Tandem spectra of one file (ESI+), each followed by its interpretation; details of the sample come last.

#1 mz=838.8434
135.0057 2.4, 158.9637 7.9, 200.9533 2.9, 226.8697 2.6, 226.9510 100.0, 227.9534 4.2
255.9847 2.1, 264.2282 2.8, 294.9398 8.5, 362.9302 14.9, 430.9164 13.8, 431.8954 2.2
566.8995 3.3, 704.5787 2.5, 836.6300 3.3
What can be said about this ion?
Likely salt cluster ion: C12H8O20F6Na11+. Confidence 0.89. Retention 10.4 min.

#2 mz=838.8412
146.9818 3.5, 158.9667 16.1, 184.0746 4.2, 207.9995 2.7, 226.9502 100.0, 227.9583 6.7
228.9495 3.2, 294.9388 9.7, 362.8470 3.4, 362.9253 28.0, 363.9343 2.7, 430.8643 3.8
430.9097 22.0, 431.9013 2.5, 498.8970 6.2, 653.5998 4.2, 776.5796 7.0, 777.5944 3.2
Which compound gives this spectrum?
Likely salt cluster ion: C12H8O20F6Na11+. Confidence 0.89. Retention 12.3 min.

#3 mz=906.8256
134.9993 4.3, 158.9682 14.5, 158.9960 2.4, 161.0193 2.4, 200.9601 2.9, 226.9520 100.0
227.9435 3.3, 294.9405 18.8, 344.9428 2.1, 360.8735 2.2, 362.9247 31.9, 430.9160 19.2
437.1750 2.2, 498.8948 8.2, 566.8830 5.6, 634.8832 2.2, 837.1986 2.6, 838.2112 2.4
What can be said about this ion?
Likely salt cluster ion: C13H13O26Na14+. Confidence 0.90. Retention 12.1 min.

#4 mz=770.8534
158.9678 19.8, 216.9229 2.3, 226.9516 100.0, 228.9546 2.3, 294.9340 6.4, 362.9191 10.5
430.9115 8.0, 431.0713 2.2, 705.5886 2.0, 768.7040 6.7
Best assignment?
Likely salt cluster ion: C11H7O18F6Na10+. Confidence 0.90. Retention 10.3 min.

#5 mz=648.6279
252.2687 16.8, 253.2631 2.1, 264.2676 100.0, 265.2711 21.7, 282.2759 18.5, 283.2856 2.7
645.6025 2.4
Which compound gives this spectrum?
Composition C42H82NO3+; not identified further. This scan alone may not settle the call. Retention 11.4 min.

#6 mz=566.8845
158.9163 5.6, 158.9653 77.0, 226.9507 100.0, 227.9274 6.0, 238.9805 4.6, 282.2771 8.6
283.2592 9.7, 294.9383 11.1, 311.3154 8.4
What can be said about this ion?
Likely inorganic or metal-containing ion. Confidence 0.80. Retention 10.6 min.

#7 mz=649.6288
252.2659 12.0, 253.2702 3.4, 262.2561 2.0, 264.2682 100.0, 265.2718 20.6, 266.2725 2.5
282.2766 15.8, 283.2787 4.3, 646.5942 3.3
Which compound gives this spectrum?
Tentatively the lipid Cer 42:2;O2 (C42H81NO3, [M+H]+). The selected precursor is its M+1 isotope peak. Confidence 0.56. Retention 11.5 min.

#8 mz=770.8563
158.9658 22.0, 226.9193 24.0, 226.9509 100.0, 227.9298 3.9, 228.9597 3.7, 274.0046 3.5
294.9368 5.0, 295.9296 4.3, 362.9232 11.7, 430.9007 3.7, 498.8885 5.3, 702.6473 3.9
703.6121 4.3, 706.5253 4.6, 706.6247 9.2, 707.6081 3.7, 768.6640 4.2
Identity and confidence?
Likely salt cluster ion: C11H7O18F6Na10+. Confidence 0.90. Retention 11.7 min.

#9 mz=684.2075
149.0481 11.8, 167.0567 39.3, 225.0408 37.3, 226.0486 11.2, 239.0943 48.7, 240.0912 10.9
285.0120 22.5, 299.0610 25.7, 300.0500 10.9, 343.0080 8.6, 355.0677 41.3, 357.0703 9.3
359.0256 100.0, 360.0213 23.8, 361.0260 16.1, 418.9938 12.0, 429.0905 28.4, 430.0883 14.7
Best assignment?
Likely siloxane background ion. Confidence 0.95. Retention 10.2 min.

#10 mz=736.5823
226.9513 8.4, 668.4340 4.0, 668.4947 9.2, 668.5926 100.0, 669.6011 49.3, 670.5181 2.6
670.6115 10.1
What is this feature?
Ion formula probably C45H79NNaO5+. This ion alone may not settle the call. Retention 10.7 min.

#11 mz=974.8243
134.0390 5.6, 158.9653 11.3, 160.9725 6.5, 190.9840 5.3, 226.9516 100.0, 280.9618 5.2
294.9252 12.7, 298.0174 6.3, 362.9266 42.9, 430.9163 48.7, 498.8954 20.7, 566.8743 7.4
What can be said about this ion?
Likely salt cluster ion: C14H14O28Na15+. Confidence 0.65. Retention 11.8 min.

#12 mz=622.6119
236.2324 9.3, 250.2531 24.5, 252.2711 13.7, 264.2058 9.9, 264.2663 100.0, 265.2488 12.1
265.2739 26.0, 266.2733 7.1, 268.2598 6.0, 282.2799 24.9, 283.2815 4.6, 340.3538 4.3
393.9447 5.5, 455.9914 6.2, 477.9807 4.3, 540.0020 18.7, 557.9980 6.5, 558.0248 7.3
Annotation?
Composition C40H80NO3+; not identified further. This scan alone may not settle the call. Retention 11.6 min.

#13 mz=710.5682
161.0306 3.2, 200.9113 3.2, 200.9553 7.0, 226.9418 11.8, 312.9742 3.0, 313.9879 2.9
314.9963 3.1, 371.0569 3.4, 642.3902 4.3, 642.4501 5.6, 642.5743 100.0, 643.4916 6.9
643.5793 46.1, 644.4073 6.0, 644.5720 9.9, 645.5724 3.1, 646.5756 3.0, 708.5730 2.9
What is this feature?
Ion formula probably C43H77NNaO5+. This ion alone may not settle the call. Retention 10.5 min.

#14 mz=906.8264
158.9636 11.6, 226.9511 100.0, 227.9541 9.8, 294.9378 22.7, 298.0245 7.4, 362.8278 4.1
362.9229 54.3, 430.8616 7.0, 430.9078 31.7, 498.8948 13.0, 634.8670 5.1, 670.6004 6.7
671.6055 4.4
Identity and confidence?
Likely salt cluster ion: C13H13O26Na14+. This scan alone may not settle the call. Confidence 0.88. Retention 11.8 min.

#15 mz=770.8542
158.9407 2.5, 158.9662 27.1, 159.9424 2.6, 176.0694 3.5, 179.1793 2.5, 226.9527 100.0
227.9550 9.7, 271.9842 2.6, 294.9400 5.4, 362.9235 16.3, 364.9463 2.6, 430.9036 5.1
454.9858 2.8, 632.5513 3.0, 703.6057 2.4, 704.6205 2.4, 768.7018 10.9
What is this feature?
Likely salt cluster ion: C11H7O18F6Na10+. Confidence 0.90. Retention 10.3 min.

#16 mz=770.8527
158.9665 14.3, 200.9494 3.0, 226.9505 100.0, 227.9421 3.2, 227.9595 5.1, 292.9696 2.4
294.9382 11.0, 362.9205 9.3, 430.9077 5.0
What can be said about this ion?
Likely salt cluster ion: C11H7O18F6Na10+. Confidence 0.90. Retention 12.0 min.

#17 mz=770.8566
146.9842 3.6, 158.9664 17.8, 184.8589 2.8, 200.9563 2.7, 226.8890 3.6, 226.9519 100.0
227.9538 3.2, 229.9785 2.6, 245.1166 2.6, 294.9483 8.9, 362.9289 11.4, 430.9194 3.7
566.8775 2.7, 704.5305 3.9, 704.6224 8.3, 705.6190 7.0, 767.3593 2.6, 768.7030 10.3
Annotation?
Likely salt cluster ion: C11H7O18F6Na10+. Confidence 0.90. Retention 10.4 min.

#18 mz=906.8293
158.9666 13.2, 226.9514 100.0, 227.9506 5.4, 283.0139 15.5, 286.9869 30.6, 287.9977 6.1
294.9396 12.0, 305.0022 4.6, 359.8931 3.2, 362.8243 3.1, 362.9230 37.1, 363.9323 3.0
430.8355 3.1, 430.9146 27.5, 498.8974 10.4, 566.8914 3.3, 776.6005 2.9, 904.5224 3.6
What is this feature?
Likely salt cluster ion: C13H13O26Na14+. Confidence 0.90. Retention 12.2 min.

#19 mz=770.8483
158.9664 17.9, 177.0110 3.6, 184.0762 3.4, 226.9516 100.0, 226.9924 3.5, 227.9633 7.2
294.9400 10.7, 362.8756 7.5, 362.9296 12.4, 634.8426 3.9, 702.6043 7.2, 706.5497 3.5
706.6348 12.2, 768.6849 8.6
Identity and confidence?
Likely salt cluster ion: C11H7O18F6Na10+. Confidence 0.90. Retention 11.7 min.

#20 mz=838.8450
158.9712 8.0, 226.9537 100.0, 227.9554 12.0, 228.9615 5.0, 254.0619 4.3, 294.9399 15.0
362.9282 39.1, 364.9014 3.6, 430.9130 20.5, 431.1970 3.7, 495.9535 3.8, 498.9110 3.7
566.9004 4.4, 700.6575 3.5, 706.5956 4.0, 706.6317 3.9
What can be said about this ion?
Likely salt cluster ion: C12H8O20F6Na11+. Confidence 0.89. Retention 11.7 min.

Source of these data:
Source given for the study: animalia
Mass spectrometer: maXis
Preparation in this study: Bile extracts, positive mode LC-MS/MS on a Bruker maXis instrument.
Method: positive mode LC-MS/MS, maXis
Material: bile
Project: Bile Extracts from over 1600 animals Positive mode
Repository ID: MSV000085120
